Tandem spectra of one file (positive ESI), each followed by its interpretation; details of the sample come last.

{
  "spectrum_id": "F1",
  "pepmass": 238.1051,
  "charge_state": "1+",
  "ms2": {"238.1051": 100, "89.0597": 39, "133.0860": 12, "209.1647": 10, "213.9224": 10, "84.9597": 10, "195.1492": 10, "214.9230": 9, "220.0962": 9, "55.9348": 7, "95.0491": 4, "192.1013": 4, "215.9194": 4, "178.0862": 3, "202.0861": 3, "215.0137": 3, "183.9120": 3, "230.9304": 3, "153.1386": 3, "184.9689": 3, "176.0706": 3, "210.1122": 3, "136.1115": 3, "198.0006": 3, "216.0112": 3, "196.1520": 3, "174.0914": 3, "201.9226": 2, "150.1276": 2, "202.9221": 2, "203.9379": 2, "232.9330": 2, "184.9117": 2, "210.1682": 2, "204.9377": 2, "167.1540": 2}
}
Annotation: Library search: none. No confident formula. Neutral losses: H2O to 220.0962. Fragments with one fitting formula: 136.1115 C9H14N+, 133.0860 C6H13O3+, 95.0491 C6H7O+, 89.0597 C4H9O2+. Eluted at 1.9 min.

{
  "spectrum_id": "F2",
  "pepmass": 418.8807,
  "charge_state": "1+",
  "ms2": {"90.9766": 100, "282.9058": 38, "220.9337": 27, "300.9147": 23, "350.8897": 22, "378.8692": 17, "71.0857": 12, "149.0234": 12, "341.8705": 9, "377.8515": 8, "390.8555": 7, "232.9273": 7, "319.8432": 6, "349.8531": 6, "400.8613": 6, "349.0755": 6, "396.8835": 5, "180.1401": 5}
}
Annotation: Likely inorganic or metal-containing ion. Eluted at 1.9 min.

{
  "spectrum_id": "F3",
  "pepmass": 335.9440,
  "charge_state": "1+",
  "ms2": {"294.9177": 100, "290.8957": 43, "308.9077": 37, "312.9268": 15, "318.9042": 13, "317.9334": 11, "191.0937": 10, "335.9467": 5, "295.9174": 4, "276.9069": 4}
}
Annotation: Likely inorganic or metal-containing ion. Eluted at 1.9 min.

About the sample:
Acquired on: Q Exactive
Study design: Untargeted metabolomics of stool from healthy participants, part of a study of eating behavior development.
Method: C18 RP-UHPLC, Q Exactive, positive mode
Run type: standard
Study: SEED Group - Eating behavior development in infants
Tags: Metabolomics
